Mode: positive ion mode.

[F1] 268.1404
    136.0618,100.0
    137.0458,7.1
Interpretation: Tentative composition C11H18N5O3+. The spectrum may be mixed. Retention time: 7.2 min. CE 35.
Peaks: 137.0458: C5H5N4O+; 136.0618: C5H6N5+

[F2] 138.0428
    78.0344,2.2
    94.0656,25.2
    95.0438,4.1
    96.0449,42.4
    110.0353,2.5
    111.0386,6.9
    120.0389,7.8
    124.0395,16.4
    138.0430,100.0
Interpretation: Fragments with one fitting formula: 124.0395 C6H6NO2+, 110.0353 C4H4N3O+, 96.0449 C5H6NO+, 78.0344 C5H4N+. The spectrum may be mixed. Retention time: 6.8 min. CE 35.

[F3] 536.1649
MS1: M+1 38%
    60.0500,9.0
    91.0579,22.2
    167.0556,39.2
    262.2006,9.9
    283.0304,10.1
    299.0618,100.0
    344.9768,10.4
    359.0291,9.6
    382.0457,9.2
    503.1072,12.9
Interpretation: Reads as siloxane background ion. Retention time: 5.3 min. CE 35.

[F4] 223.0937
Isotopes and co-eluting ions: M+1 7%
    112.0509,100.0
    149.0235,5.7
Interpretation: Likely Cytosine, N=c1ccnc(O)[nH]1 (C4H5N3O, [2M+H]+). This ion alone may not settle the call. Retention time: 7.2 min. CE 35.
Peaks: 112.0509: C4H6N3O+

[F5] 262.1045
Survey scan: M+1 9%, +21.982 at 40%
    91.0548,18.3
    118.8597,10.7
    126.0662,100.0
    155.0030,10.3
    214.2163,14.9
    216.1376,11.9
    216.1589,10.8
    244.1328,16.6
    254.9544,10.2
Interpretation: Fragments with one fitting formula: 126.0662 C5H8N3O+, 91.0548 C7H7+. Retention time: 6.7 min. CE 35.

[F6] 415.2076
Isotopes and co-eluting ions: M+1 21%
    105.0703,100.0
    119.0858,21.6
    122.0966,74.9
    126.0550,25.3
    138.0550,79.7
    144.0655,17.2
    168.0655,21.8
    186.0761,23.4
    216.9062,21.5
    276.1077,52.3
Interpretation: Formula candidates: C19H31N2O8+, score 0.59. Assuming C19H31N2O8+: fragments: 276.1077 C11H18NO7+, 186.0761 C8H12NO4+, 168.0655 C8H10NO3+, 144.0655 C6H10NO3+, 138.0550 C7H8NO2+, 126.0550 C6H8NO2+, 122.0966 C8H12N+, 119.0858 C9H11+, 105.0703 C8H9+. Retention time: 7.2 min. CE 35.

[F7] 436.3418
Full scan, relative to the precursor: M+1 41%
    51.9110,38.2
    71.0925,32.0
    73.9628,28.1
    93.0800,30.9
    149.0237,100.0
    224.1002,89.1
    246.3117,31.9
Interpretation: Tentative composition C26H46NO4+. Some main peaks are unassigned, so the spectrum may be mixed. Retention time: 7.2 min. CE 35.

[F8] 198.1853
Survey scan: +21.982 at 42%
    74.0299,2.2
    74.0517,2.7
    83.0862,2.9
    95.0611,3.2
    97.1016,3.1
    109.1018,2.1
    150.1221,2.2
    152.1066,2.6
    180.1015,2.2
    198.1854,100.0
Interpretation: Tentative composition C12H24NO+. Retention time: 5.8 min. CE 35.

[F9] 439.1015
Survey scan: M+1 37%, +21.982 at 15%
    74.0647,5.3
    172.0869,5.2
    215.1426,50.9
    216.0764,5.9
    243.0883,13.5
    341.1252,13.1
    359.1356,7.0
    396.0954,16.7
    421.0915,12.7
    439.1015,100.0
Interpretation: Tentative composition C17H20N4O8P+. This spectrum alone may not be enough to confirm it. Retention time: 5.5 min. CE 35.
Peaks: 439.1015: C17H20N4O8P+ precursor; 421.0915: C17H18N4O7P+ (loss of H2O); 396.0954: C16H19N3O7P+ (loss of HNCO); 359.1356: C17H19N4O5+ (loss of HPO3); 341.1252: C17H17N4O4+ (loss of H3PO4); 243.0883: C12H11N4O2+; 172.0869: C10H10N3+

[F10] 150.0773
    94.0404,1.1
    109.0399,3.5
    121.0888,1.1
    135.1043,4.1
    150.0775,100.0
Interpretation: Tentative composition C6H8N5+. The spectrum may be mixed. Retention time: 6.0 min. CE 35.

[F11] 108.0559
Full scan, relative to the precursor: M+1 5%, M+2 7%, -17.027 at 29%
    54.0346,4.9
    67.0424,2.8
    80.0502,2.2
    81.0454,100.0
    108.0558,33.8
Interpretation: Ion C5H6N3+, likely [M+H]+ of C5H5N3; structure open. Retention time: 6.3 min. CE 35.
Peaks: 108.0558: C5H6N3+ precursor; 81.0454: C4H5N2+ (loss of HCN); 54.0346: C3H4N+ (loss of C2H2N2)

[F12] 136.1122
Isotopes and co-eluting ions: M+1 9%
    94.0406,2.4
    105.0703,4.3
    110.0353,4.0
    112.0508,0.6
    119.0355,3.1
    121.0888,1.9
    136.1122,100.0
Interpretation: Composition C9H14N+; not identified further. Retention time: 6.9 min. CE 35.

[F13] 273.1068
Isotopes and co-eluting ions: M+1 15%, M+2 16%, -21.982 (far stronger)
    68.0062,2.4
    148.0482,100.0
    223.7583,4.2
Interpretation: No confident match or formula. Retention time: 6.1 min. CE 35.

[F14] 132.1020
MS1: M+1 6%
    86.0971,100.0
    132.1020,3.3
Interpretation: Ion C6H14NO2+, likely [M+H]+ of C6H13NO2; structure open. A better scan would help confirm this. Retention time: 7.1 min. CE 35.
Peaks: 132.1020: C6H14NO2+ precursor; 86.0971: C5H12N+ (loss of CH2O2)
Possible structures for C6H13NO2 [M+H]+ (probability): Isoleucine, CCC(C)C(N)C(=O)O: 0.48; Leucine, CC(C)CC(N)C(=O)O: 0.08; Norleucine, CCCCC(N)C(=O)O: 0.03; not listed: 0.41

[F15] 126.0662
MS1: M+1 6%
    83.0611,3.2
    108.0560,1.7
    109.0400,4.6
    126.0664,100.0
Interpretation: [M+H]+ of C5H7N3O; best candidate, uncertain: 5-methylcytosine, Cc1cnc(=O)[nH]c1N. Class: Diazines. Retention time: 6.3 min. CE 35.
Peaks: 126.0664: C5H8N3O+ precursor; 109.0400: C5H5N2O+ (loss of NH3); 108.0560: C5H6N3+ (loss of H2O); 83.0611: C4H7N2+ (loss of HNCO)
Possible structures for C5H7N3O [M+H]+ (probability): 5-methylcytosine, Cc1cnc(=O)[nH]c1N: 0.52; 1-Methylcytosine, Cn1ccc(N)nc1=O: 0.04; not listed: 0.44

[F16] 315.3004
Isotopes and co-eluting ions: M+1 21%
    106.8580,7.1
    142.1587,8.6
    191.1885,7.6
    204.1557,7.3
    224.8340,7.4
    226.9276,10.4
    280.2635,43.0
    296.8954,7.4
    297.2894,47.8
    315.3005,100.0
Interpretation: Tentative composition C18H39N2O2+. Retention time: 5.7 min. CE 35.

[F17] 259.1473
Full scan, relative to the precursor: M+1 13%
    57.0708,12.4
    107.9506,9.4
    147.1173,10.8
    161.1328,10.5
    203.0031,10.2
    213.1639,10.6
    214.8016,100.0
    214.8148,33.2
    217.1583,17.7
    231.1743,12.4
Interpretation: Unassigned. Retention time: 7.3 min. CE 35.

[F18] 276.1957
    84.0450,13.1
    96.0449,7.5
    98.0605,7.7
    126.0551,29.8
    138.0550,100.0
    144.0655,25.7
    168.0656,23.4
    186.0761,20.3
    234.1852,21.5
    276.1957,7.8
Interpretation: Tentative composition C17H26NO2+. The spectrum may be mixed. Retention time: 7.0 min. CE 35.
Peaks: 276.1957: C17H26NO2+ precursor; 234.1852: C15H24NO+ (loss of C2H2O); 138.0550: C7H8NO2+; 126.0551: C6H8NO2+; 98.0605: C5H8NO+; 96.0449: C5H6NO+; 84.0450: C4H6NO+

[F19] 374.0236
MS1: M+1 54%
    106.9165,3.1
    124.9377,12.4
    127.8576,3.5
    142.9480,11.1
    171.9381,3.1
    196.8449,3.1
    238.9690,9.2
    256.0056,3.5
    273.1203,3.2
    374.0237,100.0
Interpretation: Reads as inorganic or metal-containing ion. Retention time: 6.8 min. CE 35.

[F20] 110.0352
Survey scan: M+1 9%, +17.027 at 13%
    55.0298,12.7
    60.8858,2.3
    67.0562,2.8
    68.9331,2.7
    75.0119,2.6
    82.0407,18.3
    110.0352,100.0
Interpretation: Ion C4H4N3O+, likely [M+H]+ of C4H3N3O; structure open. A better scan would help confirm this. Retention time: 7.0 min. CE 35.
Peaks: 110.0352: C4H4N3O+ precursor; 82.0407: C3H4N3+ (loss of CO); 55.0298: C2H3N2+ (loss of C2HNO)
Possible structures for C4H3N3O [M+H]+ (probability): 1,3,5-triazine-2-carbaldehyde, O=Cc1ncncn1: 0.09; 1,2,4-triazine-3-carbaldehyde, O=Cc1nccnn1: 0.06; 4-iminopyrimidin-5-one, N=C1N=CN=CC1=O: 0.06; not listed: 0.79

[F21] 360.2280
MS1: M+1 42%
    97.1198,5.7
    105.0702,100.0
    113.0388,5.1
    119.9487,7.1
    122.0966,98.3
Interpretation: Tentative composition C20H30N3O3+. Retention time: 6.9 min. CE 35.
Peaks: 122.0966: C8H12N+; 113.0388: C9H5+; 105.0702: C8H9+

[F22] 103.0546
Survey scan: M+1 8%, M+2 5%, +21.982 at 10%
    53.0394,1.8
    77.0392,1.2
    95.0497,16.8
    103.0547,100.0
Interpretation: Composition C8H7+; not identified further. Retention time: 6.9 min. CE 35.

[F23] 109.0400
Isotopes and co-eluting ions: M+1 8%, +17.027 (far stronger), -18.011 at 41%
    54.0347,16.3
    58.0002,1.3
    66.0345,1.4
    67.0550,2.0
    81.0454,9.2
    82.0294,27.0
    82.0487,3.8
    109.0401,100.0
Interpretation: Tentative composition C5H5N2O+. This ion alone may not settle the call. Retention time: 6.2 min. CE 35.
Peaks: 109.0401: C5H5N2O+ precursor; 82.0294: C4H4NO+ (loss of HCN); 81.0454: C4H5N2+ (loss of CO); 66.0345: C4H4N+ (loss of HNCO); 54.0347: C3H4N+ (loss of C2HNO)

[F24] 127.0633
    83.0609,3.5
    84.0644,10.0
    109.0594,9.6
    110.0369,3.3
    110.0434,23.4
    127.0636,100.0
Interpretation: Fragments with one fitting formula: 83.0609 C4H7N2+. The spectrum may be mixed. Retention time: 6.2 min. CE 35.

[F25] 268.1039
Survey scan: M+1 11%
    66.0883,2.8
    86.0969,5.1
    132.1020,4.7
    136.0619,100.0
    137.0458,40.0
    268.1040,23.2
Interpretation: Likely Adenosine, Nc1ncnc2c1ncn2C1OC(CO)C(O)C1O (C10H13N5O4, [M+H]+). Retention time: 7.0 min. CE 35.
Peaks: 268.1040: C10H14N5O4+ precursor; 137.0458: C5H5N4O+; 136.0619: C5H6N5+ protonated adenine
Possible structures for C10H13N5O4 [M+H]+ (probability): Adenosine, Nc1ncnc2c1ncn2C1OC(CO)C(O)C1O: 0.81; not listed: 0.19

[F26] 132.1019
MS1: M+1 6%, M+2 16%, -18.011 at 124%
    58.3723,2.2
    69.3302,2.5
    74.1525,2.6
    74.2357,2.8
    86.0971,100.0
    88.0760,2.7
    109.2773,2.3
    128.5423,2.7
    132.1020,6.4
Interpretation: Ion C6H14NO2+, likely [M+H]+ of C6H13NO2; structure open. Class: Carboxylic acids and derivatives. A better scan would help confirm this. Retention time: 6.5 min. CE 35.
Peaks: 132.1020: C6H14NO2+ precursor; 86.0971: C5H12N+ (loss of CH2O2)
Possible structures for C6H13NO2 [M+H]+ (probability): Leucine, CC(C)CC(N)C(=O)O: 0.14; Isoleucine, CCC(C)C(N)C(=O)O: 0.03; Norleucine, CCCCC(N)C(=O)O: 0.03; not listed: 0.80

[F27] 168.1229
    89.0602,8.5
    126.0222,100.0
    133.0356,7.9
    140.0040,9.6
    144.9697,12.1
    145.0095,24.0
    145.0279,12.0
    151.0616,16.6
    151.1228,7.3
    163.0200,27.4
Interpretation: Tentative composition C6H18NO4+. This spectrum alone may not be enough to confirm it. Some main peaks are unassigned, so the spectrum may be mixed. The spectrum may be mixed. Retention time: 5.2 min. CE 35.

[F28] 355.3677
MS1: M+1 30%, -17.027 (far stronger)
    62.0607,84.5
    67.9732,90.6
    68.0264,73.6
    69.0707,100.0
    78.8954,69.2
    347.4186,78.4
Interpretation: Tentatively the lipid FA 22:1 amide (C22H43NO, [M+NH4]+). This ion alone may not settle the call. Retention time: 5.3 min. CE 35.
Peaks: 69.0707: C5H9+; 62.0607: C2H8NO+

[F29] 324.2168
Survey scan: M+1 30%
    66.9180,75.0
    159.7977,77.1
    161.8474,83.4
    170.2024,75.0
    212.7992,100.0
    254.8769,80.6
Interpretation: Tentative composition C18H30NO4+. Retention time: 5.2 min. CE 35.

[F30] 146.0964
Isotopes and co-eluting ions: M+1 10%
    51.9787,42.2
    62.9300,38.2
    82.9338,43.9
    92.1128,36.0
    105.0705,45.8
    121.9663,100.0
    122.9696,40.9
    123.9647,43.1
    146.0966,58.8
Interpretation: Composition C10H12N+; not identified further. This ion alone may not settle the call. Some main peaks are unassigned, so the spectrum may be mixed. Retention time: 6.8 min. CE 35.

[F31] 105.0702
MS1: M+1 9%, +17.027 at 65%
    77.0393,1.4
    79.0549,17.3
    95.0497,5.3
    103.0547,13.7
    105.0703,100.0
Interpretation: Composition C8H9+; not identified further. Retention time: 6.9 min. CE 35.

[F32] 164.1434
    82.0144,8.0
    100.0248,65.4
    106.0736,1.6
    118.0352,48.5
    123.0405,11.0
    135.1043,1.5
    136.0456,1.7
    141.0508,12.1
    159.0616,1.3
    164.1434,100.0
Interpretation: Tentative composition C11H18N+. This spectrum alone may not be enough to confirm it. Some main peaks are unassigned, so the spectrum may be mixed. The spectrum may be mixed. Retention time: 7.1 min. CE 35.

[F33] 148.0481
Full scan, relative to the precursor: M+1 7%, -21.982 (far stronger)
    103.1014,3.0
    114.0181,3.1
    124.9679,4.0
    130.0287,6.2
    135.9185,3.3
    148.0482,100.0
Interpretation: Composition C5H7N3NaO+; not identified further. This ion alone may not settle the call. Retention time: 6.3 min. CE 35.

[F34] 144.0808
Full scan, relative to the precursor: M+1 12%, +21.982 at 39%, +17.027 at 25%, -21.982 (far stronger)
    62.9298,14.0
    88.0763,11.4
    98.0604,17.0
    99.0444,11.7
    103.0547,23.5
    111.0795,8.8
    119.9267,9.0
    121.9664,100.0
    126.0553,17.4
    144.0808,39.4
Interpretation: Composition C10H10N+; not identified further. This ion alone may not settle the call. Retention time: 6.8 min. CE 35.

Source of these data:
MS platform: Q Exactive
Preparation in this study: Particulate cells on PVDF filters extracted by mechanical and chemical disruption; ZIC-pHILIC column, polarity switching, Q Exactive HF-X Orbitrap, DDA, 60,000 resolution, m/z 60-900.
Run type: standard
Method: HILIC positive mode DDA
Material: standard mix of compounds in water
Run details: sample source: Standards; chromatography: HILIC; SeQuant ZIC- pHILIC (150 x 2.1mm,5um)
Dataset: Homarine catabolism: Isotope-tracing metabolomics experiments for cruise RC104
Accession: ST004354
